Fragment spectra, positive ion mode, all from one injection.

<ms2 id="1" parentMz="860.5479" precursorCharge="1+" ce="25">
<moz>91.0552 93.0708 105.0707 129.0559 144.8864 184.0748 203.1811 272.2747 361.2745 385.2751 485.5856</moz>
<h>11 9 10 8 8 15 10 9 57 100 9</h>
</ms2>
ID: Ion formula probably C48H79NO10P+. Retention time: 6.2 min.
Assigned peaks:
  385.2751: C18H42O6P+
  203.1811: C15H23+
  184.0748: C5H15NO4P+
  129.0559: C6H9O3+
  105.0707: C8H9+
  93.0708: C7H9+
  91.0552: C7H7+

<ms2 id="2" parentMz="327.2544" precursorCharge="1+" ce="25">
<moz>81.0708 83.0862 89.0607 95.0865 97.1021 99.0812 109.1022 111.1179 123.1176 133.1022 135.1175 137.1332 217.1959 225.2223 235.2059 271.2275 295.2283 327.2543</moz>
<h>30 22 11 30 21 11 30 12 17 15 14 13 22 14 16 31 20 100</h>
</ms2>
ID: Composition C19H35O4+; not identified further. Estimated probability 0.97. Retention time: 6.2 min.
Assigned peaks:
  327.2543: precursor
  295.2283: C18H31O3+ (CH4O lost)
  225.2223: C15H29O+
  217.1959: C16H25+
  137.1332: C10H17+
  135.1175: C10H15+
  133.1022: C10H13+
  123.1176: C9H15+
  111.1179: C8H15+
  109.1022: C8H13+
  99.0812: C6H11O+
  97.1021: C7H13+
  95.0865: C7H11+
  83.0862: C6H11+
  81.0708: C6H9+

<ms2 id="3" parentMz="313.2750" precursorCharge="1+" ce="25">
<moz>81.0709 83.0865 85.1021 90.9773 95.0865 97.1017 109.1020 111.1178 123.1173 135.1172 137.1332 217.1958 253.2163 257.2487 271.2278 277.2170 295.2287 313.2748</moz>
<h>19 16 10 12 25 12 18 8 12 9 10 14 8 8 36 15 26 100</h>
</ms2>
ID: Composition C19H37O3+; not identified further. May be an in-source fragment. Estimated probability 0.99. Retention time: 6.2 min.
Assigned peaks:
  313.2748: precursor
  257.2487: C16H33O2+ (C3H4O lost)
  137.1332: C10H17+
  135.1172: C10H15+
  123.1173: C9H15+
  111.1178: C8H15+
  109.1020: C8H13+
  97.1017: C7H13+
  95.0865: C7H11+
  85.1021: C6H13+
  83.0865: C6H11+
  81.0709: C6H9+

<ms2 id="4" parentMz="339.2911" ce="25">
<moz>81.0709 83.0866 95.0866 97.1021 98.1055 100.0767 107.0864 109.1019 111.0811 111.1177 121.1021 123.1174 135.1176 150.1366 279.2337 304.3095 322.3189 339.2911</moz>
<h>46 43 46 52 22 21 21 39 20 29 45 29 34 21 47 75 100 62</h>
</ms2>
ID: Composition C21H39O3+; not identified further. Class: Glycerolipids. Estimated probability 1.00. The spectrum may be mixed. Retention time: 6.2 min.
Assigned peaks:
  339.2911: precursor
  279.2337: C18H31O2+ (C3H8O lost)
  135.1176: C10H15+
  123.1174: C9H15+
  121.1021: C9H13+
  111.1177: C8H15+
  111.0811: C7H11O+
  109.1019: C8H13+
  107.0864: C8H11+
  97.1021: C7H13+
  95.0866: C7H11+
  83.0866: C6H11+
  81.0709: C6H9+

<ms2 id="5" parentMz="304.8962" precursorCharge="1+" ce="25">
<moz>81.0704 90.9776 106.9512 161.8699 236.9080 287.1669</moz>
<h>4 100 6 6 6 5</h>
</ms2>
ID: Reads as inorganic or metal-containing ion. This scan alone may not settle the call. Estimated probability 0.78. Retention time: 6.2 min.

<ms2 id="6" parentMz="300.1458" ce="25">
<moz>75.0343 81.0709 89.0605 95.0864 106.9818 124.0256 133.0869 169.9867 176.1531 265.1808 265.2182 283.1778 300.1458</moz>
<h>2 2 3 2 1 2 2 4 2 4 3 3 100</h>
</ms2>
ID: Ion formula probably C14H22NO6+. This spectrum alone may not be enough to confirm it. Estimated probability 0.70. The spectrum may be mixed. Retention time: 6.3 min.
Assigned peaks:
  300.1458: precursor
  133.0869: C6H13O3+
  124.0256: C2H6NO5+
  95.0864: C7H11+
  89.0605: C4H9O2+
  81.0709: C6H9+

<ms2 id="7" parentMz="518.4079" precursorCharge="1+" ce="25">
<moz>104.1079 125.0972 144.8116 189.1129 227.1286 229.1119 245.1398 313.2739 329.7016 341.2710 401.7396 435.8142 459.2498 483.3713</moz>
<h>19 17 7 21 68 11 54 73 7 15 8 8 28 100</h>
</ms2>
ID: Ion formula probably C28H56NO7+. Retention time: 6.3 min.
Assigned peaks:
  483.3713: C28H51O6+ (H2O + NH3 lost)
  341.2710: C20H37O4+
  245.1398: C12H21O5+
  189.1129: C9H17O4+
  125.0972: C8H13O+

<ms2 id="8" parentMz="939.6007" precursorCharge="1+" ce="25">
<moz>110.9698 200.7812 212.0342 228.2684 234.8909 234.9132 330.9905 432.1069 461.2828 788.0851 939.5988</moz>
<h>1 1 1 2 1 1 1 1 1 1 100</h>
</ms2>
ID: Ion formula probably C56H84NaO10+. Another ion of the same compound would help confirm this. Retention time: 6.3 min.

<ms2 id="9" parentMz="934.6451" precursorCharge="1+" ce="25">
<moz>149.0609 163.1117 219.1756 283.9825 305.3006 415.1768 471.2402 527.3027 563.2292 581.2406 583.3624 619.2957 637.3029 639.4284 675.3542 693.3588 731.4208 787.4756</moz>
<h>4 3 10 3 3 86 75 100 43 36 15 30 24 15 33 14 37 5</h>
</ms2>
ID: [M+NH4]+ of C56H84O10; best candidate, uncertain: CC(C)(C)c1cc(CCC(=O)OCC(CO)(COC(=O)CCc2cc(C(C)(C)C)c(O)c(C(C)(C)C)c2)COC(=O)CCc2cc(C(C)(C)C)c(O)c(C(C)(C)C)c2)cc(C(C)(C)C)c1O. Retention time: 6.3 min.

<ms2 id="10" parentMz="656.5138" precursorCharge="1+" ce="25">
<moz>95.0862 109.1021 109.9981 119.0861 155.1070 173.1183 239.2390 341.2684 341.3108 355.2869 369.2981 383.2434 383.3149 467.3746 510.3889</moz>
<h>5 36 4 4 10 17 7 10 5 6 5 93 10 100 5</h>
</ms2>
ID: Composition C37H70NO8+; not identified further. Retention time: 6.3 min.

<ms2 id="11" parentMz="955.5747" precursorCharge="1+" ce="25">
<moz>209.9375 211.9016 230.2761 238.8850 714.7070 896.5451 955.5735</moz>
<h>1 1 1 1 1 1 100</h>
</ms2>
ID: Ion formula probably C56H84KO10+. Another ion of the same compound would help confirm this. Retention time: 6.3 min.

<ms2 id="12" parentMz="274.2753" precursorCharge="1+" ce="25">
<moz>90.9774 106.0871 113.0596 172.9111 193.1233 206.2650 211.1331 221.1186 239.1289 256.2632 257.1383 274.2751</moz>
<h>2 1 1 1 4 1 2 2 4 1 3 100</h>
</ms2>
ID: Ion formula probably C16H36NO2+. Retention time: 6.3 min.

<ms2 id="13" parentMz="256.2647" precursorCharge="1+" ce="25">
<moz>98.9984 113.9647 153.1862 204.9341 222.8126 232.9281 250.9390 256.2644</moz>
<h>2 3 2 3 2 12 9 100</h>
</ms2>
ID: Composition C16H34NO+; not identified further. May be an in-source fragment. Retention time: 6.3 min.

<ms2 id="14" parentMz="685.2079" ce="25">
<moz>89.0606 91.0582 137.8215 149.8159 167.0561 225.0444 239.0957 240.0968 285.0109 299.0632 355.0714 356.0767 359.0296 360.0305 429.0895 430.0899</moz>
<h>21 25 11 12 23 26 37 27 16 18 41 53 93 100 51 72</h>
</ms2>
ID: Reads as siloxane background ion. Estimated probability 0.95. Retention time: 6.3 min.

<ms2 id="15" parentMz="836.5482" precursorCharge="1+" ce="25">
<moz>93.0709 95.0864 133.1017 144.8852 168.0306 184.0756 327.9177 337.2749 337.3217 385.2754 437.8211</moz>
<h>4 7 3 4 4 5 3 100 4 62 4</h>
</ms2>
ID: Composition C46H79NO10P+; not identified further. Retention time: 6.4 min.

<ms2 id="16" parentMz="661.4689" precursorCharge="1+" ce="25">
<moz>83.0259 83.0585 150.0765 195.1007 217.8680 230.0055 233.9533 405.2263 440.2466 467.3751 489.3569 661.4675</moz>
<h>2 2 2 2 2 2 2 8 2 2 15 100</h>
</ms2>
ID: Composition C37H66NaO8+; not identified further. Retention time: 6.4 min.

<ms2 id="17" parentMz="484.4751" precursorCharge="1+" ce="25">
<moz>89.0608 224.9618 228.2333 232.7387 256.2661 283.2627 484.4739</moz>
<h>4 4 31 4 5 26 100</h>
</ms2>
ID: Ion formula probably C30H62NO3+. Class: Fatty Acyls. Estimated probability 0.84. Retention time: 6.4 min.
Assigned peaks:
  484.4739: precursor
  256.2661: C16H34NO+
  228.2333: C14H30NO+
Chance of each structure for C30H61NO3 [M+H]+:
  CCCCCCCCCCCCCCCC(=O)OCCN(CCO)CCCCCCCCCC (in silico): 10%
  none of these: 90%

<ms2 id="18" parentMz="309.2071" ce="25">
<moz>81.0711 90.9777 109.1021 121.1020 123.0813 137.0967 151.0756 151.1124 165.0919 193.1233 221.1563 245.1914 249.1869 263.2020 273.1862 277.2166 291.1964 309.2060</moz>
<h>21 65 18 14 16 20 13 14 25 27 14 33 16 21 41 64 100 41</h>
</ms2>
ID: Composition C18H29O4+; not identified further. Estimated probability 0.98. Retention time: 6.4 min.
Assigned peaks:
  309.2060: precursor
  273.1862: C18H25O2+ (2 H2O lost)
  263.2020: C17H27O2+ (CH2O2 lost)
  249.1869: C16H25O2+ (C2H4O2 lost)
  245.1914: C17H25O+ (CH2O2 + H2O lost)
  221.1563: C14H21O2+ (C4H8O2 lost)
  193.1233: C12H17O2+
  165.0919: C10H13O2+
  151.1124: C10H15O+
  151.0756: C9H11O2+
  137.0967: C9H13O+
  123.0813: C8H11O+
  121.1020: C9H13+
  109.1021: C8H13+
  81.0711: C6H9+

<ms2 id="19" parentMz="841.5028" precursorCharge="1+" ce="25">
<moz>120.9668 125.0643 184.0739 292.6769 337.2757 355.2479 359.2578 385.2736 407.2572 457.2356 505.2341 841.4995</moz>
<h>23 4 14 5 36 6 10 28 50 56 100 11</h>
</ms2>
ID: Ion formula probably C46H75NaO10P+. Class: Glycerophospholipids. Estimated probability 0.90. Retention time: 6.4 min.
Assigned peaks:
  841.4995: precursor
  457.2356: C21H39NaO7P+
  407.2572: C18H41NaO6P+
  359.2578: C21H36NaO3+
  355.2479: C18H36NaO5+
  337.2757: C21H37O3+
  184.0739: C9H12O4+•

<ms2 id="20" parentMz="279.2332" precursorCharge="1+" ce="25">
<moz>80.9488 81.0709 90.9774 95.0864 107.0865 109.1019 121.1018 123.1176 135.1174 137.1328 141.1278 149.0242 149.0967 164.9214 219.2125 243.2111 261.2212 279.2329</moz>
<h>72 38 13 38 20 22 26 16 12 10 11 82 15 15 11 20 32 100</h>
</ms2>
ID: Composition C18H31O2+; not identified further. Class: Fatty Acyls. Estimated probability 1.00. The spectrum may be mixed. Retention time: 6.4 min.
Assigned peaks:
  279.2329: precursor
  219.2125: C16H27+ (C2H4O2 lost)
  149.0967: C10H13O+
  141.1278: C9H17O+
  137.1328: C10H17+
  135.1174: C10H15+
  123.1176: C9H15+
  121.1018: C9H13+
  109.1019: C8H13+
  107.0865: C8H11+
  95.0864: C7H11+
  81.0709: C6H9+

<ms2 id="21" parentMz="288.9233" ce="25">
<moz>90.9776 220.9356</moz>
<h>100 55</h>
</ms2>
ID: Reads as inorganic or metal-containing ion. Estimated probability 0.65. Retention time: 6.4 min.

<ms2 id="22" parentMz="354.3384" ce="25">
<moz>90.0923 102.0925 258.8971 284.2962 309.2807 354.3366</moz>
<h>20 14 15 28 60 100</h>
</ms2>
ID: Precursor loses C2H7N to 309.2807. Tentative formulas, best first: C22H44NO2+, score 0.89. The first would be C22H43NO2 as [M+H]+. Under C22H44NO2+: fragment formulas: 309.2807 C20H37O2+, 284.2962 C18H38NO+, 102.0925 C5H12NO+, 90.0923 C4H12NO+. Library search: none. Retention time: 6.5 min.

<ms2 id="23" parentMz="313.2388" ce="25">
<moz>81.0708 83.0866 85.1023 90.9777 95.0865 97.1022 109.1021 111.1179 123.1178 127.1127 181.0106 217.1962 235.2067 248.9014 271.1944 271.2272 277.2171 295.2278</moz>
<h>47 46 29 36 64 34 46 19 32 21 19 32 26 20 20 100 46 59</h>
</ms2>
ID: Composition C18H33O4+; not identified further. Estimated probability 0.98. The spectrum may be mixed. Retention time: 6.5 min.
Assigned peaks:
  235.2067: C16H27O+ (C2H6O3 lost)
  217.1962: C16H25+ (C2H8O4 lost)
  127.1127: C8H15O+
  123.1178: C9H15+
  111.1179: C8H15+
  109.1021: C8H13+
  97.1022: C7H13+
  95.0865: C7H11+
  85.1023: C6H13+
  83.0866: C6H11+
  81.0708: C6H9+

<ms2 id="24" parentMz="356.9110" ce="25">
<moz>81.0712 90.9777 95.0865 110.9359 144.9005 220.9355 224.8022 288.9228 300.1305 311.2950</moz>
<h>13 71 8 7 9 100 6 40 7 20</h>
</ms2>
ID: Small ions: 95.0865 C7H11+, 81.0712 C6H9+. No formula scored well. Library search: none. Retention time: 6.5 min.

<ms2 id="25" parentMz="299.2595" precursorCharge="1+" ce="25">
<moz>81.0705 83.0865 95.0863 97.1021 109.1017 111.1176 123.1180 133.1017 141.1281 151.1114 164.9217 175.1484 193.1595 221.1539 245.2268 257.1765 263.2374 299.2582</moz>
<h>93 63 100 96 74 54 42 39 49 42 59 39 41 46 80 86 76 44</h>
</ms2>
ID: Composition C18H35O3+; not identified further. This scan alone may not settle the call. Estimated probability 0.98. The spectrum may be mixed. Retention time: 6.5 min.
Assigned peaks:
  299.2582: precursor
  141.1281: C9H17O+
  133.1017: C10H13+
  123.1180: C9H15+
  111.1176: C8H15+
  109.1017: C8H13+
  97.1021: C7H13+
  95.0863: C7H11+
  83.0865: C6H11+
  81.0705: C6H9+
Chance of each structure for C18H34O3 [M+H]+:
  FA 18:1+1O, CCCCCCCCC1OC1CCCCCCCC(=O)O: 11%
  none of these: 89%

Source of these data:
Organism: Mus musculus
MS platform: Thermo Q Exactive Plus Orbitrap
Time: 16 weeks
Genotype: LBP overexpression knock-in (LBP KI/KI)
Treatment: high-fat diet
Material: liver
Method: positive mode, reversed phase C18
Sample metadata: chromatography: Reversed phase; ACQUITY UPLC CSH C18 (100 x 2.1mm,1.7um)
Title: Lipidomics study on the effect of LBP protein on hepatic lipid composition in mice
